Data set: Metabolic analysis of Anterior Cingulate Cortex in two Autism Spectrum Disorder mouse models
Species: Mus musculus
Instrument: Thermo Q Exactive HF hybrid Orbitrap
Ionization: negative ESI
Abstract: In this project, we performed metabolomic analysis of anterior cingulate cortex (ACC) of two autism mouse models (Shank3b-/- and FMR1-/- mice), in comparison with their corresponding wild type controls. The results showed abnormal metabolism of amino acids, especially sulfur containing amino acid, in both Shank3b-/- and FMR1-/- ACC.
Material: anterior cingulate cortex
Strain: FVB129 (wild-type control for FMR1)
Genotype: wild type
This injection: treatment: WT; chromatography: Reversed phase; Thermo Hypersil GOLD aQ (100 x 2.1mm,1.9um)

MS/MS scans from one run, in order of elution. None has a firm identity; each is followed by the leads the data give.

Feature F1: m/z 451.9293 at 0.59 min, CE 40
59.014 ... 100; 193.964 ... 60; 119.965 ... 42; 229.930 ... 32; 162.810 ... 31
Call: Reads as inorganic or metal-containing ion.

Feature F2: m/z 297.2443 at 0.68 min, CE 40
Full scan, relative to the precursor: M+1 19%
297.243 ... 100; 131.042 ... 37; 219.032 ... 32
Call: Best ion formula, uncertain: C18H33O3-. A better scan would help confirm this.

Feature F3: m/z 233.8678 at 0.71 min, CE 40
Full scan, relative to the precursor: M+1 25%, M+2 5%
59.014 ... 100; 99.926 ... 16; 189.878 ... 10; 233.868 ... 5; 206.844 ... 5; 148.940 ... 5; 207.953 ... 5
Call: Reads as inorganic or metal-containing ion.

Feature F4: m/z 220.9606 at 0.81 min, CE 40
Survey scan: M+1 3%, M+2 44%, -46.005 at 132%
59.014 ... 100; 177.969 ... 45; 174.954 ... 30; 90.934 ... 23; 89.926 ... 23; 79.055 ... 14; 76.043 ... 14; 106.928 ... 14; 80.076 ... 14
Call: Reads as inorganic or metal-containing ion. A better scan would help confirm this.

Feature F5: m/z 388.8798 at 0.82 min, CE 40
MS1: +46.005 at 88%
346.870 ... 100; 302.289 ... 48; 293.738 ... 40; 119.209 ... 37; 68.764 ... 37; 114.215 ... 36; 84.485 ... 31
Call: Reads as inorganic or metal-containing ion. A better scan would help confirm this.

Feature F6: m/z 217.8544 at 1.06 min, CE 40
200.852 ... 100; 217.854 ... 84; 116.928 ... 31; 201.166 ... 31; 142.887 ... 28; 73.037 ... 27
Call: Reads as inorganic or metal-containing ion.

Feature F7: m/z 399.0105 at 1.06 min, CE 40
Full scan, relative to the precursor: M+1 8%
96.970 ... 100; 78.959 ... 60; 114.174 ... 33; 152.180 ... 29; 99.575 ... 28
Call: Best ion formula, uncertain: C8H17O14P2-.
Ranked candidates for C6H14O12P2 [M+CH3COO]-: Fosfructose, O=P(O)(O)OCC1OC(O)(COP(=O)(O)O)C(O)C1O (10%); none of these (90%)
Assigned peaks: 96.970 H2O4P-; 78.959 O3P-

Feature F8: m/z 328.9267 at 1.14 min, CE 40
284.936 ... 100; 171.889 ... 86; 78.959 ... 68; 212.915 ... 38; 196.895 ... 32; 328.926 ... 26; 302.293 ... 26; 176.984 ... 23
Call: Reads as inorganic or metal-containing ion.
